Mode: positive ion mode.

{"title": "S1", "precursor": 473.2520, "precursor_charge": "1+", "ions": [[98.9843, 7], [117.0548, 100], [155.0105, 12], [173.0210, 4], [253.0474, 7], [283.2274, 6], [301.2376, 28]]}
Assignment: A weak lead: LPG 14:0;O, C20H41O10P, [M+H]+. RT 8.7 min.
Peak formulas, by exact mass: 301.2376 C17H33O4+; 283.2274 C17H31O3+; 253.0474 C8H14O7P+; 173.0210 C3H10O6P+; 155.0105 C3H8O5P+; 117.0548 C5H9O3+; 98.9843 H4O4P+

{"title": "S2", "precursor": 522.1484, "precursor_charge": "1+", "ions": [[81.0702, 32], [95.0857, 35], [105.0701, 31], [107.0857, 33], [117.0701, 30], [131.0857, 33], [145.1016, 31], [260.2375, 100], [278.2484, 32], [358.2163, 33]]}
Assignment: Low-mass fragments fit 145.1016 C11H13+, 131.0857 C10H11+, 117.0701 C9H9+, 107.0857 C8H11+, 105.0701 C8H9+, 95.0857 C7H11+, 81.0702 C6H9+. No confident formula. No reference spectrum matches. RT 8.8 min.

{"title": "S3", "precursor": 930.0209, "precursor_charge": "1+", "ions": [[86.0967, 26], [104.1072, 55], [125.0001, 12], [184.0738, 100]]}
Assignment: Low-mass fragments fit 104.1072 C5H14NO+, 86.0967 C5H12N+. Commonly read as 104.1072 (choline), though other structures fit. No confident formula. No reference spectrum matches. RT 9.0 min.

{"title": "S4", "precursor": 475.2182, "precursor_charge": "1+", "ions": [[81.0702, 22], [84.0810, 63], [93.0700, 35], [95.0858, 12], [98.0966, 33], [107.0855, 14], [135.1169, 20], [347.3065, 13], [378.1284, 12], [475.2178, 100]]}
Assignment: Low-mass fragments fit 135.1169 C10H15+, 107.0855 C8H11+, 98.0966 C6H12N+, 95.0858 C7H11+, 93.0700 C7H9+, 84.0810 C5H10N+, 81.0702 C6H9+. Commonly read as 84.0810 (lysine or pipecolate immonium), though other structures fit. No confident formula. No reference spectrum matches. RT 8.9 min.

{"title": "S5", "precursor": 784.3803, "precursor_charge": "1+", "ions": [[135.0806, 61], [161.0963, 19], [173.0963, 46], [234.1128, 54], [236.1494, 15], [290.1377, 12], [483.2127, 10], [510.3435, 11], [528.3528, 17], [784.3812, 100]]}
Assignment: Low-mass fragments fit 135.0806 C9H11O+. No confident formula. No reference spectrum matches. RT 8.6 min.

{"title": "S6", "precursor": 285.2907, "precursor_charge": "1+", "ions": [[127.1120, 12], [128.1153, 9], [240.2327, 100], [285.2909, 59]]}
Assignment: [M+H]+ of C17H36N2O; a weak lead is N-[3-(Dimethylamino)propyl]dodecanamide, CCCCCCCCCCCC(=O)NCCCN(C)C or something close to it. Class: Fatty Acyls. RT 9.1 min.
Peak formulas, by exact mass: 285.2909 precursor; 240.2327 C15H30NO+; 127.1120 C8H15O+
Possible structures for C17H36N2O [M+H]+ (probability): N-[3-(Dimethylamino)propyl]dodecanamide, CCCCCCCCCCCC(=O)NCCCN(C)C 0.64; something else 0.36

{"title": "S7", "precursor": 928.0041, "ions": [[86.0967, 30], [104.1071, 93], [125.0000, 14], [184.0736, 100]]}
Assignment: Low-mass fragments fit 104.1071 C5H14NO+, 86.0967 C5H12N+. Commonly read as 104.1071 (choline), though other structures fit. No confident formula. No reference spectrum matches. RT 8.8 min.

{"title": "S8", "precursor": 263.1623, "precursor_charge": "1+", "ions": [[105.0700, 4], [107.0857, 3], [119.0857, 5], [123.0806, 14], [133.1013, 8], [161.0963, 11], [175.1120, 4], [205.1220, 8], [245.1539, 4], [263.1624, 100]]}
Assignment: C14H24NaO3+; most likely C14H24O3 as [M+Na]+. No structure assigned. This ion alone may not settle the call. RT 8.7 min.
Peak formulas, by exact mass: 263.1624 precursor; 175.1120 C12H15O+; 161.0963 C11H13O+; 133.1013 C10H13+; 123.0806 C8H11O+; 119.0857 C9H11+; 107.0857 C8H11+; 105.0700 C8H9+

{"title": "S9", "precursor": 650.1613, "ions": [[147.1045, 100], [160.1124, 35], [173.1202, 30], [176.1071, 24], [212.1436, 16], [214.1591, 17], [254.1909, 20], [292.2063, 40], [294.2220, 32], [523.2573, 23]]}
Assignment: Low-mass fragments fit 160.1124 C11H14N+. No confident formula. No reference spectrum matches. RT 8.7 min.

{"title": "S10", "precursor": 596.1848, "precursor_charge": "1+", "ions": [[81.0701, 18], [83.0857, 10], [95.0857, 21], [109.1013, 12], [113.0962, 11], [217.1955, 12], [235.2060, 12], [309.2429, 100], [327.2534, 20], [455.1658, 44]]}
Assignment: Losses from the precursor: C2H8NO4P to 455.1658. Low-mass fragments fit 113.0962 C7H13O+, 109.1013 C8H13+, 95.0857 C7H11+, 83.0857 C6H11+, 81.0701 C6H9+. No confident formula. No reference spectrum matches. RT 9.0 min.

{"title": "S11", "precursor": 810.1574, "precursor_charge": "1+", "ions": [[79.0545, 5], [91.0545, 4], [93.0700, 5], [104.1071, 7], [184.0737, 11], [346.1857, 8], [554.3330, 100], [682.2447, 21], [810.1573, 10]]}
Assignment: Low-mass fragments fit 104.1071 C5H14NO+, 79.0545 C6H7+. No confident formula. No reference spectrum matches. RT 8.7 min.

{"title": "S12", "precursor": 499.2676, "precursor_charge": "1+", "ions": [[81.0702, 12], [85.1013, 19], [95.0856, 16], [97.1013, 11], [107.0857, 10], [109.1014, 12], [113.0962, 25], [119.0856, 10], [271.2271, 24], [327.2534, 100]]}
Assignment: A weak lead: LPG 16:1;O, C22H43O10P, [M+H]+. RT 8.7 min.
Peak formulas, by exact mass: 327.2534 C19H35O4+; 271.2271 C16H31O3+; 119.0856 C9H11+; 113.0962 C7H13O+; 109.1014 C8H13+; 107.0857 C8H11+; 97.1013 C7H13+; 95.0856 C7H11+; 85.1013 C6H13+; 81.0702 C6H9+

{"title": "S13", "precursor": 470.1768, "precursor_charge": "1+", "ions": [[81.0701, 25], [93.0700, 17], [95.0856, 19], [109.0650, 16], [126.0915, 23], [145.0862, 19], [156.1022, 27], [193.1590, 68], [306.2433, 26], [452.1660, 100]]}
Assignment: Losses from the precursor: H2O to 452.1660. Tentative formulas, best first: C20H28N3O10+, score 0.57; C23H33ClNO5S+, score 0.19. If right, neutral C20H27N3O10, [M+H]+. If C20H28N3O10+: peaks explained: 452.1660 C20H26N3O9+, 193.1590 C13H21O+, 156.1022 C8H14NO2+, 145.0862 C7H13O3+, 126.0915 C7H12NO+, 109.0650 C7H9O+, 95.0856 C7H11+, 93.0700 C7H9+, 81.0701 C6H9+. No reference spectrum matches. RT 8.6 min.

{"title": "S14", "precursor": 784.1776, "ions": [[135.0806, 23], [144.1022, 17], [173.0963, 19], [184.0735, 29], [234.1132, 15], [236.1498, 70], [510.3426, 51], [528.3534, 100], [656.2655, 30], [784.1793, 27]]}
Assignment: Low-mass fragments fit 144.1022 C7H14NO2+, 135.0806 C9H11O+. No confident formula. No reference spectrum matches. RT 8.7 min.

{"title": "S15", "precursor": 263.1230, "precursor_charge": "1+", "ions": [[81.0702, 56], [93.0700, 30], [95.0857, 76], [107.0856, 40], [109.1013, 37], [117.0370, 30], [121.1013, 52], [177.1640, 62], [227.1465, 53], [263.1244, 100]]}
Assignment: Best ion formula, uncertain: C13H24ClOS+. RT 8.8 min.
Peak formulas, by exact mass: 263.1244 precursor; 227.1465 C13H23OS+; 177.1640 C13H21+; 121.1013 C9H13+; 117.0370 C5H9OS+; 109.1013 C8H13+; 107.0856 C8H11+; 95.0857 C7H11+; 93.0700 C7H9+; 81.0702 C6H9+

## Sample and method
Source given for the study: environmental samples
Instrument: Q Exactive
Preparation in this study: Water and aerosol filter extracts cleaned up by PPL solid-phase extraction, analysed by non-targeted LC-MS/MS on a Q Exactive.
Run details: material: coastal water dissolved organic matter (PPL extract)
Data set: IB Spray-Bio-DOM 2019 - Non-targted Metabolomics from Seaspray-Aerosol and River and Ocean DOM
